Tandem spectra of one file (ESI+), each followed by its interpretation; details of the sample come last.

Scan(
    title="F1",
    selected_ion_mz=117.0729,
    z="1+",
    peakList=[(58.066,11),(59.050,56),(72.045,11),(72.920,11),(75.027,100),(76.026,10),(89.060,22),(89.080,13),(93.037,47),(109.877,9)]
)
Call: Precursor loses C3H6 to 75.027. Composition C6H13S+; not identified further. A better scan would help confirm this. Much of the strong signal is not assigned to this ion. RT 13.9 min.

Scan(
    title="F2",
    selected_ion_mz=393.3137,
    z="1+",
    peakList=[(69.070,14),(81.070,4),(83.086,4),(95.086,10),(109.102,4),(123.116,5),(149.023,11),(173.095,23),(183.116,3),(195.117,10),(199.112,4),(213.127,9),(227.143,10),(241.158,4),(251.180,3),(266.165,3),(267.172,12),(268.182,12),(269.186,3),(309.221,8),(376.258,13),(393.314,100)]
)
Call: Assigned ions: 227.143 C16H19O+, 213.127 C15H17O+, 195.117 C15H15+, 173.095 C12H13O+, 95.086 C7H11+, 69.070 C5H9+. Best ion formula, uncertain: C28H41O+. (p = 0.86). RT 13.9 min.
Possible structures (probability): Ergosterol peroxide, CC(C)C(C)C=CC(C)C1CCC2C1(C)CCC1C23C=CC2(CC(O)CCC12C)OO3 as [M+H-2H2O]+ 0.30; 3beta,5alpha-dihydroxyergosta-7,22-dien-6-one, CC(C)C(C)C=CC(C)C1CCC2C3=CC(=O)C4(O)CC(O)CCC4(C)C3CCC21C as [M+H-2H2O]+ 0.06; C=C1C(c2cc3c(cc2C)OC(C)(C)C=C3)=CC(C)(CCCCCC)CC1(C)C as [M+H]+ 0.03; none of these 0.61

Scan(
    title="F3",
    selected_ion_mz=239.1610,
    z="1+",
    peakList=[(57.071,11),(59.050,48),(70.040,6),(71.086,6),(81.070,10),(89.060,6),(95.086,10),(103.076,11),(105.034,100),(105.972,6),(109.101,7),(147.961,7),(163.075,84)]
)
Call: Best ion formula, uncertain: C12H24NaO3+. The call may need more than this one scan. RT 14.0 min.

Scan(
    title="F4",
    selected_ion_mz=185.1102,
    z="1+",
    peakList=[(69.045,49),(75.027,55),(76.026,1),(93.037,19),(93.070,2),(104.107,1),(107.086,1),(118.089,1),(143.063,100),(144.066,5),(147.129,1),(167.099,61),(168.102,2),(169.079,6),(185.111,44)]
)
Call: Precursor loses H2O to 167.099, C3H6 to 143.063. By mass alone: 69.045 C3H5N2+. Formula: undetermined. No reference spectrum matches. RT 14.0 min.

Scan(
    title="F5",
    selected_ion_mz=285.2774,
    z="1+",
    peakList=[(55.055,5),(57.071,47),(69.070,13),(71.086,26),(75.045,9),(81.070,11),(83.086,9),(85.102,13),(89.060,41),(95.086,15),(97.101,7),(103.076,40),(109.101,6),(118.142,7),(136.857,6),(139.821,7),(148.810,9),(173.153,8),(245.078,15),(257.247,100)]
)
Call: Precursor loses C2H4 to 257.247. Assigned ions: 257.247 C16H33O2+, 103.076 C5H11O2+, 95.086 C7H11+, 85.102 C6H13+, 71.086 C5H11+, 57.071 C4H9+. A weak lead: FA 16:0 ethyl ester, C18H36O2, [M+H]+. (p = 0.63). RT 14.0 min.

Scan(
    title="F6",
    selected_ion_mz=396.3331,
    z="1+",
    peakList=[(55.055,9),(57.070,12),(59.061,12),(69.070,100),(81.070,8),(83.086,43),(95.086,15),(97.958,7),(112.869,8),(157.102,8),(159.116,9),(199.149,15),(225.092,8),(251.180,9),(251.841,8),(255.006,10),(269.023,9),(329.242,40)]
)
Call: By mass alone: 95.086 C7H11+, 83.086 C6H11+, 69.070 C5H9+, 59.061 C2H7N2+, 57.070 C4H9+. Formula: undetermined. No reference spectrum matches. RT 14.0 min.

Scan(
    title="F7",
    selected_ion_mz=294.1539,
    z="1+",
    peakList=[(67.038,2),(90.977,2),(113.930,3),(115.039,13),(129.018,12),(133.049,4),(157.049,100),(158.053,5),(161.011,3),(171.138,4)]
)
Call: Assigned ions: 157.049 C7H9O4+, 129.018 C5H5O4+, 115.039 C5H7O3+. [M+NH4]+ of C12H20O7, probably Triethyl citrate, CCOC(=O)CC(O)(CC(=O)OCC)C(=O)OCC. Likely class: Carboxylic acids and derivatives. (p = 0.88). RT 14.0 min.
Possible structures for C12H20O7 [M+NH4]+ (probability): Triethyl citrate, CCOC(=O)CC(O)(CC(=O)OCC)C(=O)OCC 0.88; none of these 0.12

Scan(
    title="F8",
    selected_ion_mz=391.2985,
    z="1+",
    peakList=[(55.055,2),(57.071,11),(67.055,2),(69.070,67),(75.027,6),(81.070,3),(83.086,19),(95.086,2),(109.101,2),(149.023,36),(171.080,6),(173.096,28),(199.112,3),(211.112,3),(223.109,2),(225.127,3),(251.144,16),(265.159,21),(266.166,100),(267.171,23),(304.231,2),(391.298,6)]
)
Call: By mass alone: 83.086 C6H11+, 69.070 C5H9+. Formula: undetermined. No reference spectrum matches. RT 14.1 min.

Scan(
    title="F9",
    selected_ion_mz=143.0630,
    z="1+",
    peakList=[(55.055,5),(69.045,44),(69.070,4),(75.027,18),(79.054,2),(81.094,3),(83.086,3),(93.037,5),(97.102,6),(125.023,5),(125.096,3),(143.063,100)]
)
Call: Likely formula C6H10N2S ([M+H]+, ion C6H11N2S+). A better scan would help confirm this. (p = 0.81). RT 14.1 min.
Possible structures for C6H10N2S [M+H]+ (probability): 3-imidazol-1-ylpropane-1-thiol, SCCCn1ccnc1 0.43; 1-imidazol-1-ylpropane-2-thiol, CC(S)Cn1ccnc1 0.03; none of these 0.54

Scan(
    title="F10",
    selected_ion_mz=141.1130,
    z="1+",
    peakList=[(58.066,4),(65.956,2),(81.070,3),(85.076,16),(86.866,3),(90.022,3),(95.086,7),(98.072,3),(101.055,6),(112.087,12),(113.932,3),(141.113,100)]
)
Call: Fragment formulas: 112.087 C5H10N3+, 98.072 C4H8N3+, 85.076 C4H9N2+, 58.066 C3H8N+. Tentatively Methenamine, C1N2CN3CN1CN(C2)C3 (C6H12N4, [M+H]+). Likely class: Diazinanes. (p = 0.63). RT 14.2 min.
Possible structures for C6H12N4 [M+H]+ (probability): Methenamine, C1N2CN3CN1CN(C2)C3 0.63; 1,3,5,7-tetrazatricyclo[5.1.1.13,5]decane, C1N2CN1CN1CN(C1)C2 0.19; 1,3,6,8-tetrazatricyclo[4.3.1.03,8]decane, C1CN2CN3CN1CN2C3 0.04; 1,2,3,4,5,6,7,8-octahydropyrazino[2,3-b]pyrazine, C1CNC2=C(N1)NCCN2 0.03; none of these 0.11

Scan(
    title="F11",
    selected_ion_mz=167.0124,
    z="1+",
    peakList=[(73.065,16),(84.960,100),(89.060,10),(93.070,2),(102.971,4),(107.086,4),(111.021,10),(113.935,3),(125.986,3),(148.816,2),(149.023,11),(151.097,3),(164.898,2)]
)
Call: Reads as inorganic or metal-containing ion. A better scan would help confirm this. (p = 0.78). RT 14.2 min.

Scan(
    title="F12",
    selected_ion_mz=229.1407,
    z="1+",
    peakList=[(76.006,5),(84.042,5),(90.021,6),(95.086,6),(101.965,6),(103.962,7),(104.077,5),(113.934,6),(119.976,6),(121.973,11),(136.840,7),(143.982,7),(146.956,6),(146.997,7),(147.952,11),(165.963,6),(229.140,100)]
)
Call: Reads as inorganic or metal-containing ion. A better scan would help confirm this. (p = 0.78). RT 14.2 min.

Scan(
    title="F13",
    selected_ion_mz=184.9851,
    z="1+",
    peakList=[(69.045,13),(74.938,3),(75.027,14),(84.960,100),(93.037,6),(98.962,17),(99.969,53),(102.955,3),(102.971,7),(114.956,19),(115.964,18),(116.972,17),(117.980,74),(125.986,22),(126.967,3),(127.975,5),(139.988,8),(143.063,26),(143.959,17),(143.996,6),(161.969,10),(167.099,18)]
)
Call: Reads as inorganic or metal-containing ion. (p = 0.80). RT 14.3 min.

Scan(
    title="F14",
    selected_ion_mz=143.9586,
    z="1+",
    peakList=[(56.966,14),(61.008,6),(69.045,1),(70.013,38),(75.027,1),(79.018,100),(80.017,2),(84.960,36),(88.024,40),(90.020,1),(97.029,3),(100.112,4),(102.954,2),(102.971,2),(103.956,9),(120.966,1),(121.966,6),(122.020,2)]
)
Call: Reads as inorganic or metal-containing ion. A better scan would help confirm this. (p = 0.78). RT 14.3 min.

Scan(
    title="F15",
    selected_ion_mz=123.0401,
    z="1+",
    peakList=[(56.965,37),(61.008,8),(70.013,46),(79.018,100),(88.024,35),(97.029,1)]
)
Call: Reads as magnesium adduct ion (MgC4H7N2O+). (p = 0.75). RT 14.3 min.

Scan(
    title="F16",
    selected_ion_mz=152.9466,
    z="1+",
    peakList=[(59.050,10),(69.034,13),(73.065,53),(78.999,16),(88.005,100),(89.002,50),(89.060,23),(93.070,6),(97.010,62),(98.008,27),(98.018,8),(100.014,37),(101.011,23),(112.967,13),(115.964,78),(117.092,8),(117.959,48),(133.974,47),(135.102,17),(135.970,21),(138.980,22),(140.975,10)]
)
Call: Formula: undetermined. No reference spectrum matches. RT 14.3 min.

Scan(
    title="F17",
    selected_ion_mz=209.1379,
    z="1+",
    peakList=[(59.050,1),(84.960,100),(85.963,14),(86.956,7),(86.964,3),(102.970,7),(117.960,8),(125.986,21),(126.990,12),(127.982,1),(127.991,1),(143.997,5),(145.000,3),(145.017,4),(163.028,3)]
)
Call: Composition C9H21O5+; not identified further. Much of the strong signal is not assigned to this ion. RT 14.3 min.

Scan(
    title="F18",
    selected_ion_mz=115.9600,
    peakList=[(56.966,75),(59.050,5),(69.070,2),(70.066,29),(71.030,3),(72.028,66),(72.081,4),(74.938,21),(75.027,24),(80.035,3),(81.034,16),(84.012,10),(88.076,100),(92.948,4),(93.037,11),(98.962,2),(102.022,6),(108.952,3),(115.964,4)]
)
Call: Formula: undetermined. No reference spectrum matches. RT 14.3 min.

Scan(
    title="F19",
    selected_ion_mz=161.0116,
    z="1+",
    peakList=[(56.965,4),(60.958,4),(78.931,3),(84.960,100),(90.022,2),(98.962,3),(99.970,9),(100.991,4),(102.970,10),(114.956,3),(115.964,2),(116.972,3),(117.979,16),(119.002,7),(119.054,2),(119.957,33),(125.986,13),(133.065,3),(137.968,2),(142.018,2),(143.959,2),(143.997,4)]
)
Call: Reads as inorganic or metal-containing ion. (p = 0.80). RT 14.3 min.

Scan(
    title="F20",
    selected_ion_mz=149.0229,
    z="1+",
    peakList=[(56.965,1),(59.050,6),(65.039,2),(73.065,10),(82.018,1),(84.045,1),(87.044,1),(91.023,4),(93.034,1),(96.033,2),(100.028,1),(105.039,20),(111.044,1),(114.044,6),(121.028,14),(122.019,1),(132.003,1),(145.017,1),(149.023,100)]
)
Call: Precursor loses CO to 121.028. Fragment formulas: 121.028 C7H5O2+, 65.039 C5H5+. Composition C8H5O3+; not identified further. May be an in-source fragment. RT 14.3 min.

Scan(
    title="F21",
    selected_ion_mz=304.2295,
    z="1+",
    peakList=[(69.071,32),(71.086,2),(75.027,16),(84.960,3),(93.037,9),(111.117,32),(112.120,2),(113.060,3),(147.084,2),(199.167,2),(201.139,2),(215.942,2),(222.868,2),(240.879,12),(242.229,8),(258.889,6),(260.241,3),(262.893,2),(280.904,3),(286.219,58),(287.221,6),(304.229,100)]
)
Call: Precursor loses H2O to 286.219. By mass alone: 111.117 C8H15+. Tentative formulas, best first: C16H34NO2S+ (49% of fragment height). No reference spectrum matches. RT 14.3 min.

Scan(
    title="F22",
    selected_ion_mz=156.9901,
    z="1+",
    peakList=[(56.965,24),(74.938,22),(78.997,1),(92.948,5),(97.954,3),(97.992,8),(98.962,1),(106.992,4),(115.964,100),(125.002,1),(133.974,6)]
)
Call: Reads as inorganic or metal-containing ion. (p = 0.80). RT 14.3 min.

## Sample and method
Listed for the study as a whole: Bacteria, Fungi
Acquired on: Q Exactive Plus
Preparation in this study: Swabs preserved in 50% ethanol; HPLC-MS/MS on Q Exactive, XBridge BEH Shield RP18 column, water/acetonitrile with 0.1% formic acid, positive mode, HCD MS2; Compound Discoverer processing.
Material: building material coupon swab
Setting: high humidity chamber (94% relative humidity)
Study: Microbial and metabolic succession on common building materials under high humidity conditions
